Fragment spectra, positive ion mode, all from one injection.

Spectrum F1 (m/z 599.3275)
257.2114 ... 1000
275.2210 ... 881 C15H31O4+
183.1747 ... 528 C12H23O+
95.0855 ... 185 C7H11+
85.0284 ... 152 C4H5O2+
145.0508 ... 136
258.2194 ... 130
184.1759 ... 97
501.2524 ... 97 C21H41O13+ loss of C6H10O
276.2260 ... 82
229.1515 ... 76
109.1005 ... 71 C8H13+
85.1012 ... 67 C6H13+
133.0990 ... 60
185.1154 ... 59
500.2451 ... 58
86.0951 ... 51
481.0881 ... 50
286.1114 ... 49
325.1129 ... 49 C12H21O10+
163.0601 ... 47 C6H11O5+
201.2031 ... 46
Interpretation: Ion formula probably C27H51O14+. (p = 0.59). tR 3.5 min.

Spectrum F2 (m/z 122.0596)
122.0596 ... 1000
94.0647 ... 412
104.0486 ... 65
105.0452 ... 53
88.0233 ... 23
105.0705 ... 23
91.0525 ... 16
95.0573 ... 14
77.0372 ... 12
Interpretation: Mass differences fit H2O to 104.0486, CO to 94.0647. Tentative formulas, best first: C7H8NO+ (score 0.90, explains 50%). Assuming C7H8NO+: fragment formulas: 104.0486 C7H6N+, 94.0647 C6H8N+. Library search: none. tR 2.0 min.

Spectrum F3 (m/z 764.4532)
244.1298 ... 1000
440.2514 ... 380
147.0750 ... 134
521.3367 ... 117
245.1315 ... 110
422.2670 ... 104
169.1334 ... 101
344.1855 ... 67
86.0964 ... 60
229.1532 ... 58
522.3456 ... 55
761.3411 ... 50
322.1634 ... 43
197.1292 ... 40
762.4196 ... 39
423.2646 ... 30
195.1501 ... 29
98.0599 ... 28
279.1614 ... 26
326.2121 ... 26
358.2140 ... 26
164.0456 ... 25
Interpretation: Fragments with one fitting formula: 169.1334 C9H17N2O+, 86.0964 C5H12N+. No formula scored well. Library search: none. tR 3.3 min.

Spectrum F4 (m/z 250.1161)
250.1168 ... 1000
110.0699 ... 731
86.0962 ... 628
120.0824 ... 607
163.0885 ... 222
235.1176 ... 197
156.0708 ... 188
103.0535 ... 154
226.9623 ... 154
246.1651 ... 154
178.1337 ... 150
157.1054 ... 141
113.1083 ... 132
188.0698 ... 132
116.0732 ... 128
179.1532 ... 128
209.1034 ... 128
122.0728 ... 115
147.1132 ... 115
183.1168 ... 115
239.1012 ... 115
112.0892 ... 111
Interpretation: Ion formula C10H17N3NaO3+; adduct and structure open. Another ion of the same compound would help confirm this. tR 0.9 min.

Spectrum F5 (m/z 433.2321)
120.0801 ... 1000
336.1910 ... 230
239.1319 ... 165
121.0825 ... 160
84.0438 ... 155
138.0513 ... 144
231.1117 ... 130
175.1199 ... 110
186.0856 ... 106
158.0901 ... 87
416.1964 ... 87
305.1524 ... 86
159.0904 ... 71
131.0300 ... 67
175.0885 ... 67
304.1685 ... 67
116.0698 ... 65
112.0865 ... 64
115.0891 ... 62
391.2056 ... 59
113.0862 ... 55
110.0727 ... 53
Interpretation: Fragments with one fitting formula: 116.0698 C5H10NO2+, 112.0865 C5H10N3+, 84.0438 C4H6NO+. Often a marker: 84.0438 (glutamate or glutamine fragment); isomers are possible. No formula scored well. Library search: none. tR 1.5 min.

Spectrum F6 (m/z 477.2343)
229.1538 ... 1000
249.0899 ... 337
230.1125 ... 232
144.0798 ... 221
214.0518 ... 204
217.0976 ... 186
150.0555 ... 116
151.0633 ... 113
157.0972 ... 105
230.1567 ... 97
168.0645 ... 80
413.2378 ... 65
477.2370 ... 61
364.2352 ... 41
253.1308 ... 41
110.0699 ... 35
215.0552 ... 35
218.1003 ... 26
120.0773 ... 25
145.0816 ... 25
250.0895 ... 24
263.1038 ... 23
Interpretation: Fragments with one fitting formula: 168.0645 C8H10NO3+, 144.0798 C10H10N+. No formula scored well. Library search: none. tR 1.3 min.

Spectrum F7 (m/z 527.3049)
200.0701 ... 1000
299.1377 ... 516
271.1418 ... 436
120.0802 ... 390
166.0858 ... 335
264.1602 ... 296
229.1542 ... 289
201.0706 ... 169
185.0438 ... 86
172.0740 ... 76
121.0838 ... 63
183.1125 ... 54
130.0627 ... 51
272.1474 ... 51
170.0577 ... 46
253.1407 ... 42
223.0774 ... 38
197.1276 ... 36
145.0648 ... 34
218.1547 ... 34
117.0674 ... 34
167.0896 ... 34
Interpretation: Fragments with one fitting formula: 166.0858 C9H12NO2+. No formula scored well. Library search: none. tR 3.3 min.

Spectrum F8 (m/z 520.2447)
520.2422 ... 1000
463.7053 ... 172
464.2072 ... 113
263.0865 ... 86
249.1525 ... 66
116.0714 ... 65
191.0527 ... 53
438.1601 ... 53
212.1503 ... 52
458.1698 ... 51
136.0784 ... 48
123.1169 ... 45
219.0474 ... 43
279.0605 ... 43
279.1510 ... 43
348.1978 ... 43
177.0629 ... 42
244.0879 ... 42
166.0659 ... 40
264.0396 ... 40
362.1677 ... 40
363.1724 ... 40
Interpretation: Fragments with one fitting formula: 123.1169 C9H15+. No formula scored well. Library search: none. tR 3.7 min.

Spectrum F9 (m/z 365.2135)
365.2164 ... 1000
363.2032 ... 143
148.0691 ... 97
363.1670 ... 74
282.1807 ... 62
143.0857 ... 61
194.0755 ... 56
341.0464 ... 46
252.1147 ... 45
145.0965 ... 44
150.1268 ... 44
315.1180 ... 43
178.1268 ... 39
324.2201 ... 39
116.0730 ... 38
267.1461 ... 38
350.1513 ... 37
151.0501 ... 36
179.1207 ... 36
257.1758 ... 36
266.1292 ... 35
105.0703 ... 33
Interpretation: Fragments with one fitting formula: 150.1268 C10H16N+, 145.0965 C6H13N2O2+. No formula scored well. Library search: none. tR 3.5 min.

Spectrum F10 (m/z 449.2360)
173.0912 ... 1000 C7H13N2O3+
318.1627 ... 517 C11H25N3NaO6+ loss of C9H9N
136.0749 ... 210 C8H10NO+
286.1645 ... 179 C14H24NO5+ loss of C6H10N3NaO
249.1594 ... 168 C14H21N2O2+
86.0960 ... 157 C5H12N+
247.1101 ... 145 C18H15O+
318.6649 ... 137
185.0918 ... 112 C8H13N2O3+
316.1326 ... 109
261.1262 ... 102
130.0858 ... 94 C6H12NO2+
104.0523 ... 88
203.1049 ... 87
116.0684 ... 82
174.0951 ... 80
120.0804 ... 61
300.1682 ... 52
137.0793 ... 48
244.1655 ... 46
227.1195 ... 45
319.1709 ... 43
Interpretation: Ion formula probably C20H34N4NaO6+. Another ion of the same compound would help confirm this. (p = 0.69). tR 1.4 min.

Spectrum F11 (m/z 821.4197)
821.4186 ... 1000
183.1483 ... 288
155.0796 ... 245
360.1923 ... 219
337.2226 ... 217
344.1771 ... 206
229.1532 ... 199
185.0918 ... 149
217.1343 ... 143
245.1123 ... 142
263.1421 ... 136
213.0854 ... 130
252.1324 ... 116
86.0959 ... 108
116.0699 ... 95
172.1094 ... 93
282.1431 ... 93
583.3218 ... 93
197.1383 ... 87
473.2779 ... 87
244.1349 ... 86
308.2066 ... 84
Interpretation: Fragments with one fitting formula: 116.0699 C5H10NO2+, 86.0959 C5H12N+. Often a marker: 86.0959 (leucine or isoleucine immonium); isomers are possible. No formula scored well. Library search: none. tR 3.1 min.

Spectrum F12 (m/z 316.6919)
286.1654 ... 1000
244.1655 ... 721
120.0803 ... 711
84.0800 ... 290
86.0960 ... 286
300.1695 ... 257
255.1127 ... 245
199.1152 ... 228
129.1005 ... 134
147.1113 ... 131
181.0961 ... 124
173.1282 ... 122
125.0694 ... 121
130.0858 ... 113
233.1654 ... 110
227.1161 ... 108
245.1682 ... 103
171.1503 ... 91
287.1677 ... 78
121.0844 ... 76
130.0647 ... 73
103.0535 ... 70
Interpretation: Fragments with one fitting formula: 103.0535 C8H7+, 86.0960 C5H12N+, 84.0800 C5H10N+. Often a marker: 86.0960 (leucine or isoleucine immonium), 84.0800 (lysine or pipecolate immonium); isomers are possible. No formula scored well. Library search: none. tR 1.4 min.

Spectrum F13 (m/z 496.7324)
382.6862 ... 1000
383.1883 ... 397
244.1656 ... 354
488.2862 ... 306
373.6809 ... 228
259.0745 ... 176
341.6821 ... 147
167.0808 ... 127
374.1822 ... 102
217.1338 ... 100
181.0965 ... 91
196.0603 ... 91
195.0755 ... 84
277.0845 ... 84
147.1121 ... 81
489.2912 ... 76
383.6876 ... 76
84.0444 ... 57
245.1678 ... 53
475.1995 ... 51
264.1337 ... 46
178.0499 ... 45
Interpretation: Fragments with one fitting formula: 167.0808 C8H11N2O2+, 147.1121 C6H15N2O2+, 84.0444 C4H6NO+. No formula scored well. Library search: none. tR 2.1 min.

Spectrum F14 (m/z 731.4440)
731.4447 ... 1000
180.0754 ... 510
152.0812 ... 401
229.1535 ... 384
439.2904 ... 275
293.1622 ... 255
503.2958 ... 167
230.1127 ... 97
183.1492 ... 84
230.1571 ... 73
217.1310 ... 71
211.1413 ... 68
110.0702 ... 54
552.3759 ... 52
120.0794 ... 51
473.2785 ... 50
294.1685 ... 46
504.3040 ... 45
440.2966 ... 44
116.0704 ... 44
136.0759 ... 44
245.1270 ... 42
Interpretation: Fragments with one fitting formula: 152.0812 C7H10N3O+, 116.0704 C5H10NO2+. No formula scored well. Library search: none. tR 2.8 min.

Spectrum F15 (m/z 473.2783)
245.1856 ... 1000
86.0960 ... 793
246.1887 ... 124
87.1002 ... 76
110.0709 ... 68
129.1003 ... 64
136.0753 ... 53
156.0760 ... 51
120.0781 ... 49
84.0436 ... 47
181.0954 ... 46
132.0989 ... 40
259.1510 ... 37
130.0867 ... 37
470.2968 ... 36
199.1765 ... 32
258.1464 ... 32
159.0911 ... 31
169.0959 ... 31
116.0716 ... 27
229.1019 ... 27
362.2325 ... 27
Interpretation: Fragments with one fitting formula: 156.0760 C6H10N3O2+, 136.0753 C8H10NO+, 110.0709 C5H8N3+, 86.0960 C5H12N+. Often a marker: 86.0960 (leucine or isoleucine immonium); isomers are possible. No formula scored well. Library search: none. tR 2.1 min.

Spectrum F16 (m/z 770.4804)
473.2748 ... 1000 C25H37N4O5+
770.4806 ... 336 C40H64N7O8+ precursor
474.2791 ... 257
217.1322 ... 185 C13H17N2O+
376.2230 ... 131
245.1255 ... 123
279.1700 ... 110 C15H23N2O3+
572.3440 ... 108
360.1923 ... 101 C20H22N7+
171.1490 ... 98 C9H19N2O+
120.0804 ... 95
199.1440 ... 92 C10H19N2O2+
263.1404 ... 52
126.0538 ... 46 C6H8NO2+
230.1126 ... 42 C9H16N3O4+
395.2596 ... 40
197.1260 ... 39
475.2778 ... 38
342.1789 ... 36
195.1112 ... 31
169.1326 ... 30
167.1172 ... 29
Interpretation: Ion C40H64N7O8+, likely [M+H]+ of C40H63N7O8; structure open. (p = 0.73). tR 2.9 min.
Ranked candidates for C40H63N7O8 [M+H]+: 0.14 CC(C)CC(NC(=O)C(Cc1ccccc1)NC(=O)C1CCCN1C(=O)C1CCCN1C(=O)C(NC(=O)C(NC(=O)C(N)C(C)C)C(C)C)C(C)C)C(=O)O (in silico); 0.86 not listed

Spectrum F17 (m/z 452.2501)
244.1299 ... 1000
181.1332 ... 406 C10H17N2O+
245.1308 ... 115
209.1300 ... 103
147.0755 ... 91 C5H11N2O3+
120.0799 ... 54
153.1382 ... 51 C9H17N2+
449.2603 ... 45
130.0519 ... 38
139.0848 ... 38
136.0723 ... 33
419.7209 ... 31
450.2553 ... 29
82.0655 ... 28
449.7529 ... 28
182.1366 ... 25
415.2203 ... 25
110.0711 ... 23
244.0870 ... 23
84.0806 ... 23
86.0961 ... 22
152.0295 ... 22
Interpretation: Ion C21H34N5O6+, likely [M+H]+ of C21H33N5O6; structure open. (p = 0.84). tR 1.7 min.

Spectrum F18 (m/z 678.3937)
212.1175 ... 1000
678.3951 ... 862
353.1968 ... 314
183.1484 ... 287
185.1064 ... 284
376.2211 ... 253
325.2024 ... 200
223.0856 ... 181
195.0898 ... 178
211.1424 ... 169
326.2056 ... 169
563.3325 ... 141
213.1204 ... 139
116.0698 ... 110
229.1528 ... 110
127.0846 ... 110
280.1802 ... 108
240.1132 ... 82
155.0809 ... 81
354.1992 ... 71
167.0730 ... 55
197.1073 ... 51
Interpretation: Fragments with one fitting formula: 155.0809 C7H11N2O2+, 116.0698 C5H10NO2+. No formula scored well. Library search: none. tR 2.8 min.

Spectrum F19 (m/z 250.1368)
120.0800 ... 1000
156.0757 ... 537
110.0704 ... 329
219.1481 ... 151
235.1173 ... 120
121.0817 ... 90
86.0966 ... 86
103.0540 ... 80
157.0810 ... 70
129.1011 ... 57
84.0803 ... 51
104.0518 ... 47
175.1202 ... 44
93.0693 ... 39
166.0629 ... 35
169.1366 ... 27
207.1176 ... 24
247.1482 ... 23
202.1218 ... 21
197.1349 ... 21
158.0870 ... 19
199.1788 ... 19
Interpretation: Fragments with one fitting formula: 110.0704 C5H8N3+, 103.0540 C8H7+, 86.0966 C5H12N+, 84.0803 C5H10N+. Often a marker: 110.0704 (histidine immonium); isomers are possible. No formula scored well. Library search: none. tR 0.7 min.

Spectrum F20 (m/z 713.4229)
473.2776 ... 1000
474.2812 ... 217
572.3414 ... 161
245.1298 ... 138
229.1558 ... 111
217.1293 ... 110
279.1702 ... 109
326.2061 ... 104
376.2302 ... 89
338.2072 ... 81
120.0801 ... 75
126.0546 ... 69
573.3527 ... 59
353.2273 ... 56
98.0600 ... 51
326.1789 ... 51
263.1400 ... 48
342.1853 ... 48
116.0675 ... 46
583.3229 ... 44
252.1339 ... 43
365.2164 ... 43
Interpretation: Fragments with one fitting formula: 126.0546 C6H8NO2+, 98.0600 C5H8NO+. No formula scored well. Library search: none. tR 3.2 min.

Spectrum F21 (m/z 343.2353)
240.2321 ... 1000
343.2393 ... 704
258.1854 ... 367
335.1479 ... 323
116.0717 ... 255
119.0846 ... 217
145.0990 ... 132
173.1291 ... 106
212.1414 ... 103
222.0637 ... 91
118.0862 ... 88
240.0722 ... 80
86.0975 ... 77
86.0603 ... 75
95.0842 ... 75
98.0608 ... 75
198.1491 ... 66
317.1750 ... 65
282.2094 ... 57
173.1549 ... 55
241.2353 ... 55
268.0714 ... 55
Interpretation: Fragments with one fitting formula: 119.0846 C9H11+, 118.0862 C5H12NO2+. No formula scored well. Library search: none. tR 3.5 min.

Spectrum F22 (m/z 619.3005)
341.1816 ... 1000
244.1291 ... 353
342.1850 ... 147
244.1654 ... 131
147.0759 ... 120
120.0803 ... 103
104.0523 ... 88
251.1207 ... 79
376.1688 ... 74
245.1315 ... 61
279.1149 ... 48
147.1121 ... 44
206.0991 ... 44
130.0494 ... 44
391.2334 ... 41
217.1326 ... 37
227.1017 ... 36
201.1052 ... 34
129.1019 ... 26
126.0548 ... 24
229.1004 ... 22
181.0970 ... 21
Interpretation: Fragments with one fitting formula: 147.0759 C5H11N2O3+. No formula scored well. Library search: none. tR 2.3 min.

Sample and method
Study organism: Homo sapiens
Mass spectrometer: maXis
Study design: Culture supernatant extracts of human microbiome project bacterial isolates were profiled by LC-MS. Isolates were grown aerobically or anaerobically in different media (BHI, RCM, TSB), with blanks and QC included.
Sample: method: C18 reverse phase, positive ESI, maXis Impact HD; setting: anaerobic; medium: tryptic soy broth; extract: SPE, 100% methanol elution; material: culture supernatant; strain: Peptostreptococcaceae sp. AS15
Title: HMP cultures full set
Tags: bacteria, cultures, gut
MassIVE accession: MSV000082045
